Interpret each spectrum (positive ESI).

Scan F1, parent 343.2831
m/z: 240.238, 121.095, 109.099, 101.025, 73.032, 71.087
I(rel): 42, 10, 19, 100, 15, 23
annotation: -, -, -, C4H5O3+, -, -
Best ion formula, uncertain: C20H39O4+. (p = 0.65). Eluted at 1650 s.
Possible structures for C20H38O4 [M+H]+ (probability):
  8% dioctyl butanedioate, CCCCCCCCOC(=O)CCC(=O)OCCCCCCCC
  4% bis(6-methylheptyl) butanedioate, CC(C)CCCCCOC(=O)CCC(=O)OCCCCCC(C)C
  3% bis(2-ethylhexyl) butanedioate, CCCCC(CC)COC(=O)CCC(=O)OCC(CC)CCCC
  3% 4-hexadecoxy-4-oxobutanoic acid, CCCCCCCCCCCCCCCCOC(=O)CCC(=O)O
  82% not listed

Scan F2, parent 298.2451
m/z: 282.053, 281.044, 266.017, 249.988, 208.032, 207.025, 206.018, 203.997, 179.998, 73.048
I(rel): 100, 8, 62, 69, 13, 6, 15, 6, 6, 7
Best ion formula, uncertain: C18H33O3+. The selected precursor is its M+1 isotope peak. Eluted at 1653 s.

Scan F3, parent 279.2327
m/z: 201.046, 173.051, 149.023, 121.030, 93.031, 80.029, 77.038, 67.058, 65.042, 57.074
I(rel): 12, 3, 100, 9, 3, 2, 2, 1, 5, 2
Composition C18H31O2+; not identified further. May be an in-source fragment. Some main peaks are unassigned, so the spectrum may be mixed. Eluted at 1654 s.

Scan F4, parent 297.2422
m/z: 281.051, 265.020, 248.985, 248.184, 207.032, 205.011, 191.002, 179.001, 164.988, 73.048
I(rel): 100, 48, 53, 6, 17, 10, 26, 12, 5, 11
Reads as siloxane background ion. (p = 0.95). Eluted at 1655 s.

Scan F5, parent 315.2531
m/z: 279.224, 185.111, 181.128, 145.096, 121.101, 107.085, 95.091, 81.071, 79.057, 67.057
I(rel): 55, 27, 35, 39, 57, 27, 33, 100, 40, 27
Likely formula C18H34O4 ([M+H]+, ion C18H35O4+). Eluted at 1655 s.

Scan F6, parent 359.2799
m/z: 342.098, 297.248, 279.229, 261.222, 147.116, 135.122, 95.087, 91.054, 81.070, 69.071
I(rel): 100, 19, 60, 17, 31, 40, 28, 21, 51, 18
Best ion formula, uncertain: C20H39O5+. A better scan would help confirm this. Eluted at 1656 s.

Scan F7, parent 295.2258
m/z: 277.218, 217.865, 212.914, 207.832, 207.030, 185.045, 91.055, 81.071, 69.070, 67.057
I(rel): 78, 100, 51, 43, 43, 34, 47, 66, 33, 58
Composition C18H31O3+; not identified further. Some main peaks are unassigned, so the spectrum may be mixed. Eluted at 1662 s.

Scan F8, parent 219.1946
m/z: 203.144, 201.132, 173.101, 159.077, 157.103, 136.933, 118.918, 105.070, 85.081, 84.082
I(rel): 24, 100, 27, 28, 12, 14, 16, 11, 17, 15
Unassigned. Eluted at 1665 s.

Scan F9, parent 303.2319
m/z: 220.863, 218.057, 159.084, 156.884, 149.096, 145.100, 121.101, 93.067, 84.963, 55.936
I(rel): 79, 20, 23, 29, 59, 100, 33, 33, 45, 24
Likely formula C20H30O2 ([M+H]+, ion C20H31O2+). Some main peaks are unassigned, so the spectrum may be mixed. Eluted at 1666 s.

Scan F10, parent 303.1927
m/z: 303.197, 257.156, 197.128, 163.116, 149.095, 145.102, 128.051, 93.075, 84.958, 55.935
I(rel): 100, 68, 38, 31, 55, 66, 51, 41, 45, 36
Unknown. Eluted at 1671 s.

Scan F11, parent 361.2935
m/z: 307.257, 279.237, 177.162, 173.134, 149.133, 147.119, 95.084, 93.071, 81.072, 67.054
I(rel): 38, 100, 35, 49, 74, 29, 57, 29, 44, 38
Fragments with one fitting formula: 173.134 C13H17+, 149.133 C11H17+, 93.071 C7H9+, 67.054 C5H7+. Eluted at 1672 s.

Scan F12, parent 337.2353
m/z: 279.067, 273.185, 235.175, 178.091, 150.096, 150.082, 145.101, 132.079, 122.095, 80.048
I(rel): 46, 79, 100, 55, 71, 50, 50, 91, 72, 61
Fragments with one fitting formula: 145.101 C11H13+. Eluted at 1674 s.

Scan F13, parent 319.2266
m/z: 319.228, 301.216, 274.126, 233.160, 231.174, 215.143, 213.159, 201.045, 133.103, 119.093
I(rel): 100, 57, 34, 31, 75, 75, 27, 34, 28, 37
Composition C20H31O3+; not identified further. Eluted at 1675 s.

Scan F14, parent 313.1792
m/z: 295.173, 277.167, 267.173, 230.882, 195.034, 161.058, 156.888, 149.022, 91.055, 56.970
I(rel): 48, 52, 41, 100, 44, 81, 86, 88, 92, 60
Composition C20H25O3+; not identified further. Some main peaks are unassigned, so the spectrum may be mixed. Eluted at 1676 s.

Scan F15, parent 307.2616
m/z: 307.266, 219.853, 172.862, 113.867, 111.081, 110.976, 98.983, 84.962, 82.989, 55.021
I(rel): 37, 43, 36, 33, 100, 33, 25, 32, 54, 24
Best ion formula, uncertain: C20H35O2+. Some main peaks are unassigned, so the spectrum may be mixed. Eluted at 1680 s.

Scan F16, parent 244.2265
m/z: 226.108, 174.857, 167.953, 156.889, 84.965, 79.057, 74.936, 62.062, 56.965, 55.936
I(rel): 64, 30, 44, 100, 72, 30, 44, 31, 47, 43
Best ion formula, uncertain: C14H30NO2+. Some main peaks are unassigned, so the spectrum may be mixed. Eluted at 1683 s.

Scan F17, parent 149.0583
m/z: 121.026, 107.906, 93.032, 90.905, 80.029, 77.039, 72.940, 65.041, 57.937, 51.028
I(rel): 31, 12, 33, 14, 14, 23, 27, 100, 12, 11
Best ion formula, uncertain: C9H9O2+. A better scan would help confirm this. Some main peaks are unassigned, so the spectrum may be mixed. Eluted at 1683 s.

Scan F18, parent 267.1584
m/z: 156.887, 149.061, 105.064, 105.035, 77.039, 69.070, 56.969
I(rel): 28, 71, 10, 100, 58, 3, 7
Composition C15H23O4+; not identified further. Another ion of the same compound would help confirm this. Eluted at 1685 s.

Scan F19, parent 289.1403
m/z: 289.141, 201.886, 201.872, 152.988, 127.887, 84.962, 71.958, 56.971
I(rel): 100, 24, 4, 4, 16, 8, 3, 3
Composition C15H22NaO4+; not identified further. Another ion of the same compound would help confirm this. Eluted at 1686 s.

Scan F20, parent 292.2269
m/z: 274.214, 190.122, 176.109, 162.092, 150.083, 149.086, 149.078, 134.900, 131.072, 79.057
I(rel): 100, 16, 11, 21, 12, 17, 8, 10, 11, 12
Composition C18H30NO2+; not identified further. A better scan would help confirm this. Eluted at 1689 s.

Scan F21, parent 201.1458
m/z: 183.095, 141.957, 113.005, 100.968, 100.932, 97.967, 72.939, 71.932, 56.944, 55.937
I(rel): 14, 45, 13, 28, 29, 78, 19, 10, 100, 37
Reads as inorganic or metal-containing ion. (p = 0.80). Eluted at 1690 s.

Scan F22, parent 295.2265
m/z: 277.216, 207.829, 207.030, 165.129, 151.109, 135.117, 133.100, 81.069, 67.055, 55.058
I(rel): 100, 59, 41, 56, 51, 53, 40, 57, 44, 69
Composition C18H31O3+; not identified further. Some main peaks are unassigned, so the spectrum may be mixed. Eluted at 1696 s.

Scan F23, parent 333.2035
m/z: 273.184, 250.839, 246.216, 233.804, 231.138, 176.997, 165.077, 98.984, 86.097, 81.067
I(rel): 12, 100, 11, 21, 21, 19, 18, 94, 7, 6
Losses from the precursor: C2H4O2 to 273.184. Fragments with one fitting formula: 86.097 C5H12N+. Eluted at 1696 s.

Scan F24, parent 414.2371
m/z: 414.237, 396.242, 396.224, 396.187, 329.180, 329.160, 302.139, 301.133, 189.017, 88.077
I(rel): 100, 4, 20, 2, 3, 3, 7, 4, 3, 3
annotation: C21H33N3NaO4+ (precursor), -, C21H31N3NaO3+ loss of H2O, -, -, C17H24NNaO4+•, C17H20NO4+, -, C8H6NaO4+, C4H10NO+
Best ion formula, uncertain: C21H33N3NaO4+. Another ion of the same compound would help confirm this. (p = 0.50). Eluted at 1701 s.

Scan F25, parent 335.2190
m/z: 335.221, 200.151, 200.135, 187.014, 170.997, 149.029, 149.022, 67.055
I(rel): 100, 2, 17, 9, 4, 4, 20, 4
Composition C18H32NaO4+; not identified further. Another ion of the same compound would help confirm this. Eluted at 1703 s.

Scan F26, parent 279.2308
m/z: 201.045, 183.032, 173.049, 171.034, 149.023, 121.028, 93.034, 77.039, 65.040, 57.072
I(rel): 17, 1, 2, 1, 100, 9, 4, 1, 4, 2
Best ion formula, uncertain: C18H31O2+. The call may need more than this one scan. Some main peaks are unassigned, so the spectrum may be mixed. Eluted at 1708 s.

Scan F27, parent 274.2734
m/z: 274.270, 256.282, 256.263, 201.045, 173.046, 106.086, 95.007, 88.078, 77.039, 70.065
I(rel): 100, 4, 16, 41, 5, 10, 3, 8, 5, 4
Losses from the precursor: H2O to 256.263. Fragments with one fitting formula: 106.086 C4H12NO2+, 70.065 C4H8N+. Eluted at 1712 s.

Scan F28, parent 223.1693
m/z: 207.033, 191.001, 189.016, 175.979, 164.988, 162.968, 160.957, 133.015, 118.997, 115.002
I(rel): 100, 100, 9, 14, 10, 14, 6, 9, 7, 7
Best ion formula, uncertain: C14H23O2+. The call may need more than this one scan. Some main peaks are unassigned, so the spectrum may be mixed. Eluted at 1714 s.

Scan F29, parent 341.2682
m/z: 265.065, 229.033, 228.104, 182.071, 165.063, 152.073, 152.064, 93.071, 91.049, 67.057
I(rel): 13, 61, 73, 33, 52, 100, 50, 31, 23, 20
Best ion formula, uncertain: C20H37O4+. Another ion of the same compound would help confirm this. Some main peaks are unassigned, so the spectrum may be mixed. Eluted at 1715 s.

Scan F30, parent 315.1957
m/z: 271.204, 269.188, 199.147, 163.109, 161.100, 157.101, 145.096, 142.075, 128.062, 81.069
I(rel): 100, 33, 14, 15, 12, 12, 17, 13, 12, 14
Best ion formula, uncertain: C20H27O3+. A better scan would help confirm this. Eluted at 1718 s.

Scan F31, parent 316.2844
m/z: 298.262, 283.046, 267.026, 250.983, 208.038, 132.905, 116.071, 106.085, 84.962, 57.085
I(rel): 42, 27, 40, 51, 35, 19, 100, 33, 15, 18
Likely formula C18H37NO3 ([M+H]+, ion C18H38NO3+). Eluted at 1726 s.

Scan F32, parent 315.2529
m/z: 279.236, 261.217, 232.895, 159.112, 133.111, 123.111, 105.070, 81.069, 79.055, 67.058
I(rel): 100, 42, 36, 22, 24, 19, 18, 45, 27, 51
Likely formula C18H34O4 ([M+H]+, ion C18H35O4+). Eluted at 1727 s.

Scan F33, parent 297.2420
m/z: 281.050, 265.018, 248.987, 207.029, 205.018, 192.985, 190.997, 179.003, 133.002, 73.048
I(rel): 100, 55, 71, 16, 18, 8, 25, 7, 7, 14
Reads as siloxane background ion. (p = 0.95). Eluted at 1728 s.

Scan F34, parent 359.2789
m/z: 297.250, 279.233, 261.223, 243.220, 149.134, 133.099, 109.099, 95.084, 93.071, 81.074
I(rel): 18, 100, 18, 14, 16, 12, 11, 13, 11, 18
annotation: -, C18H31O2+ loss of C2H8O3, C18H29O+ loss of C2H10O4, -, -, -, -, -, C7H9+, -
Best ion formula, uncertain: C20H39O5+. (p = 0.78). Eluted at 1728 s.

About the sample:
Source given for the study: vinegar
Acquired on: Agilent 5977B,  TripleTOF5600
Sample metadata: material: commercial vinegar
Study: Comprehensive Metabolomic Comparison of Five Cereal Vinegars Using Non-Targeted and Chemical Isotope Labeling LC-MS Analysis
Tags: GC-MS, LC-MS
